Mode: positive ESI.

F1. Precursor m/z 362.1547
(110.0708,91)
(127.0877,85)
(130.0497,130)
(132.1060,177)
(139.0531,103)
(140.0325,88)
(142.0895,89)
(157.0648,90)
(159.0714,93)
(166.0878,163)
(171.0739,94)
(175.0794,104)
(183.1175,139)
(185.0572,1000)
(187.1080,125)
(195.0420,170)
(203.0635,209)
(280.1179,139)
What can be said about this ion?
Small ions: 130.0497 C5H8NO3+, 127.0877 C6H11N2O+. tR 42 s.

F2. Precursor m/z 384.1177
(110.0744,65)
(116.0672,78)
(136.0647,79)
(162.0816,220)
(166.0552,94)
(173.1002,62)
(178.0506,132) (C9H8NO3+)
(183.1166,80)
(187.1102,93)
(188.0579,135)
(192.0564,224)
(206.0422,229)
(206.0688,195)
(215.1424,112)
(234.0621,155)
(252.0723,1000) (C9H10N5O4+ from *n1cnc2c(NC(CC(=O)O)C(=O)O)ncnc21)
(253.0753,124)
(271.0488,60)
What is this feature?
[M+H]+ of C14H17N5O8, probably S-N6-succinyladenosine, O=C(O)CC(Nc1ncnc2c1ncn2C1OC(CO)C(O)C1O)C(=O)O. A better scan would help confirm this. tR 47 s.
Possible structures for C14H17N5O8 [M+H]+ (probability): S-N6-succinyladenosine, O=C(O)CC(Nc1ncnc2c1ncn2C1OC(CO)C(O)C1O)C(=O)O: 74% | none of these: 26%

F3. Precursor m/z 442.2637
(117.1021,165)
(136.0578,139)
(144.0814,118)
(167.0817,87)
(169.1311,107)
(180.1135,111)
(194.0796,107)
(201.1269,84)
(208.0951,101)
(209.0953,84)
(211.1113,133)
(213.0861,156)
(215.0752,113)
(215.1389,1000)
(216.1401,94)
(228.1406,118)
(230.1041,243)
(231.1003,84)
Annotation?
Small ions: 144.0814 C10H10N+, 117.1021 C5H13N2O+. tR 78 s.

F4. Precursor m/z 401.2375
(141.0759,38)
(141.1032,65) (C7H13N2O+)
(157.0760,43) (C10H9N2+)
(157.0995,75)
(157.1262,45)
(159.1166,109) (C12H15+)
(173.0999,50)
(185.0922,82) (C8H13N2O3+)
(187.1013,42)
(193.0760,39)
(212.1063,61) (C14H14NO+)
(215.1385,1000) (C10H19N2O3+)
(216.1378,98) (C14H18NO+)
(217.1174,136) (C9H17N2O4+)
(230.1666,42)
(274.0928,39)
(302.1630,42)
(394.0331,39)
Best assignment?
Tentative composition C18H33N4O6+. tR 83 s.

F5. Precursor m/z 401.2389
(98.0257,42)
(124.1143,45)
(130.0737,41)
(133.9755,59)
(141.1004,67)
(150.0358,46)
(157.0983,40) (C7H13N2O2+)
(157.1266,265)
(169.1024,60) (C13H13+)
(185.0881,45)
(193.0453,40) (C5H9N2O6+)
(199.1062,47) (C9H15N2O3+)
(207.1026,40)
(208.0057,41)
(212.1026,166) (C9H14N3O3+)
(217.1184,1000) (C9H17N2O4+)
(218.1240,136)
(229.1239,56) (C15H17O2+)
What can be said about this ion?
Tentative composition C18H33N4O6+. tR 114 s.

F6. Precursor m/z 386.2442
(95.0562,27)
(149.0715,29)
(168.0760,180) (C7H10N3O2+)
(203.1426,60) (C14H19O+)
(204.1468,24)
(219.1755,1000) (C15H23O+)
(220.1800,160)
(256.0646,21)
Which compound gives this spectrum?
Ion C22H32N3O3+, likely [M+H]+ of C22H31N3O3; structure open. tR 228 s.
Possible structures for C22H31N3O3 [M+H]+ (probability): CC(C)(C)c1cc(CN2Cc3[nH]cnc3CC2C(=O)O)cc(C(C)(C)C)c1O (in silico): 17% | none of these: 83%

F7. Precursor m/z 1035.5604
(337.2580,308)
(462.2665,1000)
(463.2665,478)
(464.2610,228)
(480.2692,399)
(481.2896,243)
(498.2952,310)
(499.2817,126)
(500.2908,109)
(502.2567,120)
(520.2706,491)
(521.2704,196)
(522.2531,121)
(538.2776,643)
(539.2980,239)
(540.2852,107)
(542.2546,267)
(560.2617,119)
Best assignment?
Tentative composition C52H88N2NaO13S2+. This ion alone may not settle the call. tR 265 s.

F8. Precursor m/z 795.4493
(163.0006,45) (C6H4NaO4+)
(181.0108,58) (C6H6NaO5+)
(195.0171,21)
(199.0215,1000) (C6H8NaO6+)
(200.0167,59)
(233.1866,542) (C14H26NaO+)
(234.1872,59)
(337.1547,23)
(369.2624,30)
(391.2826,30)
(405.1371,37)
(409.1051,45)
(409.2150,832)
(410.2233,271)
(412.2321,27)
(431.1810,24)
(431.2108,31)
(557.6576,25)
Which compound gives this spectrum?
Tentative composition C40H68NaO14+. tR 314 s.

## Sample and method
Source given for the study: animalia
Acquired on: maXis
Preparation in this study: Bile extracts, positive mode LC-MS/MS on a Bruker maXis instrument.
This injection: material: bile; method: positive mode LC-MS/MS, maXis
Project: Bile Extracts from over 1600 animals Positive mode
